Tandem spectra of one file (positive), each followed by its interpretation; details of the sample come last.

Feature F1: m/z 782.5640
184.0054   179
599.5984   109
602.6804   39
620.6812   38
723.5317   999 (C42H76O7P+ (loss of C2H5NO))
724.5188   20
A weak lead: PC 36:4, C44H81NO8P, [M]+. A better scan would help confirm this. Retention 75.4 min.

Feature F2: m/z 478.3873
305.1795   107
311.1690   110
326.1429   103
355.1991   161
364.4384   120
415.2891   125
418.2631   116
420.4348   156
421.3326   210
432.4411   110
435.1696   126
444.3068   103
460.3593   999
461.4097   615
Tentative composition C29H52NO4+. Retention 75.3 min.

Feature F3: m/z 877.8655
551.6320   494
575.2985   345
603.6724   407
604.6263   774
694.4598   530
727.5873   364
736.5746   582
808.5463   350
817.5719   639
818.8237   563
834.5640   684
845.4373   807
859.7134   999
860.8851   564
Tentative composition C56H113N2O4+. This ion alone may not settle the call. Retention 74.8 min.

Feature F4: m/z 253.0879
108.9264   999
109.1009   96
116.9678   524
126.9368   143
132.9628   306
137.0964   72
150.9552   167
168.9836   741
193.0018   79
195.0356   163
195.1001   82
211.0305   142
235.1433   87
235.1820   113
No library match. No confident formula. Low-mass fragments fit 137.0964 C9H13O+, 109.1009 C8H13+. Retention 75.0 min.

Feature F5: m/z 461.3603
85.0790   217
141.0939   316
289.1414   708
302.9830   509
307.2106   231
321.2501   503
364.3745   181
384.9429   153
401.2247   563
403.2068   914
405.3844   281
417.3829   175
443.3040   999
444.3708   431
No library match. No confident formula. Retention 75.1 min.

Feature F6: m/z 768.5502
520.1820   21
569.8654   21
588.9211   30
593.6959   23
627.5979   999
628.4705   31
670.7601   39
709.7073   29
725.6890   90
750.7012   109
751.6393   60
Tentative composition C43H79NO8P+. Retention 74.6 min.

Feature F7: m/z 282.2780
95.0854   113 (C7H11+)
97.1011   162 (C7H13+)
109.1010   93 (C8H13+)
111.1167   117 (C8H15+)
114.0911   127 (C6H12NO+)
121.1010   85 (C9H13+)
128.1067   106 (C7H14NO+)
135.1166   134 (C10H15+)
142.1223   72 (C8H16NO+)
149.1322   114 (C11H17+)
163.1478   79
247.2415   359 (C18H31+ (loss of H2O + NH3))
265.2520   337 (C18H33O+ (loss of NH3))
282.2787   999 (precursor)
A weak lead: FA 18:1 amide, C18H35NO, [M+H]+. Retention 75.1 min.

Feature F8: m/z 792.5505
612.6927   79
651.5685   999 (C44H75O3+)
652.4037   22
749.6431   53
Ion formula C45H79NO8P+; adduct and structure open. Class: Glycerophospholipids. A better scan would help confirm this. Retention 75.2 min.

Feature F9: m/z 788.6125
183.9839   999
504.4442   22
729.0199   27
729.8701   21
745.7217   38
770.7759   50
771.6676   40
Tentative composition C44H87NO8P+. Retention 75.1 min.

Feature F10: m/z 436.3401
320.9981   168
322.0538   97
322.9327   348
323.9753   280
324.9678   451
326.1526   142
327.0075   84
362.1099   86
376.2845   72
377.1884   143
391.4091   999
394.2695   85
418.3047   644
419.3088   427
Tentative composition C26H46NO4+. Some main peaks are unassigned, so the spectrum may be mixed. Retention 74.7 min.

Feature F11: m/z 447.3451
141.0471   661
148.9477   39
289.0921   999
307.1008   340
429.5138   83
Tentative composition C28H47O4+. A better scan would help confirm this. Some main peaks are unassigned, so the spectrum may be mixed. Retention 74.3 min.

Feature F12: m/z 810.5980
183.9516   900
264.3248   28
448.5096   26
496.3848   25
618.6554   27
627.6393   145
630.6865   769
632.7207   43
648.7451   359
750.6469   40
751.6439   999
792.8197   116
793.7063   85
Tentative composition C46H85NO8P+. Some main peaks are unassigned, so the spectrum may be mixed. Retention 74.9 min.

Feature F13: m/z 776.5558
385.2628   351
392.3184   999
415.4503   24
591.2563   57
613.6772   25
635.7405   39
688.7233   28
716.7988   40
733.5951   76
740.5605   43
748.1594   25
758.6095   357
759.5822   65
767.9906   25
Tentative composition C45H79NO7P+. A better scan would help confirm this. Retention 75.3 min.

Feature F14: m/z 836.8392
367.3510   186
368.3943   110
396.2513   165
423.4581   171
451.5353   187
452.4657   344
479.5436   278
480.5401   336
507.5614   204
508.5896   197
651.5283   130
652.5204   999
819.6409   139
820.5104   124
Tentative composition C54H110NO4+. A better scan would help confirm this. Some main peaks are unassigned, so the spectrum may be mixed. Retention 74.6 min.

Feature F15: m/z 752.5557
361.2728   323 (C23H37O3+)
364.3580   304 (C24H46NO+)
389.3663   85
392.2850   999
611.2296   54
654.6886   55
691.9802   54
692.6702   40
708.7343   78
709.5804   214
710.4573   48
733.8522   155
734.7124   412
735.6187   52
Tentative composition C43H79NO7P+. Class: Glycerophospholipids. Retention 74.6 min.

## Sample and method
Sample origin: Mus musculus
Mass spectrometer: LTQ Orbitrap Velos
Study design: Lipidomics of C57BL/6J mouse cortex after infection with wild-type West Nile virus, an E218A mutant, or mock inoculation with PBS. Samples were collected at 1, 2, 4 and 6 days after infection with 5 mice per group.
Time: 2 days
Method: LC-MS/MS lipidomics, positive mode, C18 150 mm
Material: brain cortex
Extract: MPLEx chloroform/methanol, lipid phase
Strain: C57BL/6J
Treatment: wild-type West Nile virus
Project: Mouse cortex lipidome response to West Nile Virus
